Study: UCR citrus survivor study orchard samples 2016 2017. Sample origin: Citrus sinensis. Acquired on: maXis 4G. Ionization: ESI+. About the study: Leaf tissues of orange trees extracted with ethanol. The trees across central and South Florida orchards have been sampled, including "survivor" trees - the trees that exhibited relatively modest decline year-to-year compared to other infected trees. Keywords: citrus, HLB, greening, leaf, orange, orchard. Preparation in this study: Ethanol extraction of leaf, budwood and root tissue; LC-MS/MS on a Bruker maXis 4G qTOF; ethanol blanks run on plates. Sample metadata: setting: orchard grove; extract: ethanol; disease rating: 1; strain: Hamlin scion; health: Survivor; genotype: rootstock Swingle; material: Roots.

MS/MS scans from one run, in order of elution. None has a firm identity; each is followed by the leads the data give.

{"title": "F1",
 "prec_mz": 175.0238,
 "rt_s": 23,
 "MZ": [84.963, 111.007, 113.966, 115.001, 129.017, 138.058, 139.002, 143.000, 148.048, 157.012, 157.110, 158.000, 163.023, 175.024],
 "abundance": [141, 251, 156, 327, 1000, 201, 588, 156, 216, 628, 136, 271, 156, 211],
 "annotation": ["", "C5H3O3+ (CH2O2 + H2O lost)", "", "C4H3O4+ (C2H4O2 lost)", "C5H5O4+ (CH2O2 lost)", "", "", "", "", "C6H5O5+ (H2O lost)", "", "", "", "precursor"]}
-> Ion C6H7O6+, likely [M+H]+ of C6H6O6; structure open. Confidence 0.88.
Structure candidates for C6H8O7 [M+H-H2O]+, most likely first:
- 17% Citric acid, O=C(O)CC(O)(CC(=O)O)C(=O)O
- 83% something else

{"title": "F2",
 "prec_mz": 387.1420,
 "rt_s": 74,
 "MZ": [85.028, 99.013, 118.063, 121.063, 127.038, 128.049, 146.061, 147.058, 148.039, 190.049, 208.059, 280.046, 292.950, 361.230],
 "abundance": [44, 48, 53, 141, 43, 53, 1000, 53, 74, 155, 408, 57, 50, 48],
 "annotation": ["C4H5O2+", "", "", "", "C6H7O3+", "C9H6N+", "C9H8NO+", "", "C8H6NO2+", "C10H8NO3+", "C10H10NO4+", "", "", ""]}
-> Ion C16H23N2O9+, likely [M+NH4]+ of C16H19NO9; structure open. A better scan would help confirm this. Confidence 0.72.
Structure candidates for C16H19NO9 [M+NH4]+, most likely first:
- 21% O=C(O)CC1(OC2OC(CO)C(O)C(O)C2O)C(=O)Nc2ccccc21
- 13% O=C(O)CC1(O)C(=O)N(C2OC(CO)C(O)C(O)C2O)c2ccccc21
- 6% O=C(O)C1=CC(O)c2cccc(OC3OC(CO)C(O)C(O)C3O)c2N1
- 60% something else

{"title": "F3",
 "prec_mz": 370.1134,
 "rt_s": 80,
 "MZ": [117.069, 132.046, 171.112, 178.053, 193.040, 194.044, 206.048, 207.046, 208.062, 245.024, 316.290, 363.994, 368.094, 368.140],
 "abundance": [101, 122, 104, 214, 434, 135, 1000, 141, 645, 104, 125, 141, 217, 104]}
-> Tentative composition C16H20NO9+. A better scan would help confirm this. Much of the strong signal is not assigned to this ion.

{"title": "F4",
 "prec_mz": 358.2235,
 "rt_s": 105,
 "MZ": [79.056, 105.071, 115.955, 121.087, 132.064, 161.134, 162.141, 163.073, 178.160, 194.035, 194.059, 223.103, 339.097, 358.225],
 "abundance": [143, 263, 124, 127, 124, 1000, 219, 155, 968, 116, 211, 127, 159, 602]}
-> Precursor loses C6H12O6 to 178.160. By mass alone: 105.071 C8H9+.

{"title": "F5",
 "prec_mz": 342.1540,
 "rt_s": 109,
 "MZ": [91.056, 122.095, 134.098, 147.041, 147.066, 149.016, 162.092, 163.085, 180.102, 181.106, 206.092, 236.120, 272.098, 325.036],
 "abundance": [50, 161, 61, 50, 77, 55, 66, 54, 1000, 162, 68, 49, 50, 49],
 "annotation": ["C7H7+", "", "", "", "C6H11O4+", "", "C10H12NO+", "", "C10H14NO2+", "", "", "", "", ""]}
-> The ion is C16H24NO7+. A better scan would help confirm this. Confidence 0.93.

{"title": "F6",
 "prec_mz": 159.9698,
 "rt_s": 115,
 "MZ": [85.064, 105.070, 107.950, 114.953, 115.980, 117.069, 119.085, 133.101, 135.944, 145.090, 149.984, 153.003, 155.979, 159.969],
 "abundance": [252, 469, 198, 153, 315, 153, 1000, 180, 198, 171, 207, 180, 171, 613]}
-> Precursor loses CO2 to 115.980.

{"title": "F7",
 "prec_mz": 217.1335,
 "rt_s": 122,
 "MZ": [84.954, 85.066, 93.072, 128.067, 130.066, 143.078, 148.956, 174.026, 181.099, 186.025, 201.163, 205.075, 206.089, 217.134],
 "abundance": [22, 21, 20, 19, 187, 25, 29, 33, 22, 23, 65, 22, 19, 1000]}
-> Tentative composition C13H17N2O+.

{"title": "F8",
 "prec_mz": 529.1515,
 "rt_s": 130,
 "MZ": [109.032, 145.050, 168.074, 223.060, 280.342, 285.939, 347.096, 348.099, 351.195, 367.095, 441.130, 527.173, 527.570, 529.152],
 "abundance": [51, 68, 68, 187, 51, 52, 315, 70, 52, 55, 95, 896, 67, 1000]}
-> Tentative composition C21H30NaO14+. A better scan would help confirm this.

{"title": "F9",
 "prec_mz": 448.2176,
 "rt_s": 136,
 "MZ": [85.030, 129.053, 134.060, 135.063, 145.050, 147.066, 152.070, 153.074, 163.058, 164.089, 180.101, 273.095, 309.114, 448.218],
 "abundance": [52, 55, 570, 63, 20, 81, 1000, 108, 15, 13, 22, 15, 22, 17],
 "annotation": ["C4H5O2+", "C6H9O3+", "", "", "", "C6H11O4+", "C8H10NO2+", "", "", "", "", "", "", "precursor"]}
-> The ion is C20H34NO10+. A better scan would help confirm this. Confidence 0.96.

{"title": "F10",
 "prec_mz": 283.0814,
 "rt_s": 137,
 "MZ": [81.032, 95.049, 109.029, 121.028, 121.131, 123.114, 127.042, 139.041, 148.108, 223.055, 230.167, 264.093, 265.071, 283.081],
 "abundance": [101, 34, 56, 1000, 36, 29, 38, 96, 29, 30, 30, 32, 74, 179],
 "annotation": ["C5H5O+", "", "C6H5O2+", "C7H5O2+", "", "", "", "", "", "", "", "", "C13H13O6+ (H2O lost)", "precursor"]}
-> Ion C13H15O7+, likely [M+H-H2O]+ of C13H16O8; structure open. A better scan would help confirm this. Confidence 0.72.

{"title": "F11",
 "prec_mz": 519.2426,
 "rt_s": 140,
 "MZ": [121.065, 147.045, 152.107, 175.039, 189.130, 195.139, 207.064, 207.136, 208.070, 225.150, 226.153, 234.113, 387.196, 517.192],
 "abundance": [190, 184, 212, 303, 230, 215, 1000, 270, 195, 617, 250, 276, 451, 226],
 "annotation": ["C8H9O+", "C9H7O2+", "", "C10H7O3+", "", "C12H19O2+", "C11H11O4+", "", "", "C13H21O3+", "", "", "", ""]}
-> Tentative composition C24H39O12+. A better scan would help confirm this. Confidence 0.81.

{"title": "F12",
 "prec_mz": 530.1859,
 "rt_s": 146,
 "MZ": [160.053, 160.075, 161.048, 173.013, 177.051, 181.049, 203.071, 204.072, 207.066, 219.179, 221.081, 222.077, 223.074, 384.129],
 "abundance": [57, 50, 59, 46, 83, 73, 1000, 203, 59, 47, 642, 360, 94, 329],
 "annotation": ["", "C10H10NO+", "", "", "", "C9H9O4+", "C12H11O3+", "", "C11H11O4+", "", "C12H13O4+", "C11H12NO4+", "C15H11O2+", "C17H22NO9+"]}
-> Tentative composition C23H32NO13+. Confidence 0.51.

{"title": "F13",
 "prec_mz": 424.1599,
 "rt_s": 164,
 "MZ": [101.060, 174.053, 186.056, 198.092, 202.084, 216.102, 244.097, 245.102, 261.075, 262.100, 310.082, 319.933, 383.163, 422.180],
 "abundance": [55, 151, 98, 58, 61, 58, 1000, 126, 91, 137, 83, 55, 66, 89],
 "annotation": ["C5H9O2+", "C10H8NO2+", "C11H8NO2+", "C13H12NO+", "", "C13H14NO2+", "C14H14NO3+", "", "C14H13O5+", "", "", "", "", ""]}
-> Ion C20H26NO9+, likely [M+H]+ of C20H25NO9; structure open. A better scan would help confirm this. Confidence 0.88.

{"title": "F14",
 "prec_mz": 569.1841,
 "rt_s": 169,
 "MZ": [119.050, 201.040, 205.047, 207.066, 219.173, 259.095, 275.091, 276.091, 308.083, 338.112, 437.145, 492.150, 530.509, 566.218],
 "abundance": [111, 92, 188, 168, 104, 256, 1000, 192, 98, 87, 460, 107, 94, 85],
 "annotation": ["C8H7O+", "C8H9O6+", "", "C11H11O4+", "C15H23O+", "C15H15O4+", "C15H15O5+", "", "", "", "C21H25O10+", "", "", ""]}
-> Tentative composition C26H33O14+. Confidence 0.54.

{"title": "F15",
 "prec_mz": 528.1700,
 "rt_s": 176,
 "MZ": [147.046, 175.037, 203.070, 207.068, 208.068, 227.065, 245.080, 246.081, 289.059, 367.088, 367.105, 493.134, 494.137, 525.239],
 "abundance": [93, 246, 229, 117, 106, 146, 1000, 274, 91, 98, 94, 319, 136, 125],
 "annotation": ["", "C10H7O3+", "C12H11O3+", "", "", "", "C14H13O4+", "", "", "C13H19O12+", "", "C23H25O12+ (H2O + NH3 lost)", "", ""]}
-> Tentative composition C23H30NO13+. Confidence 0.90.
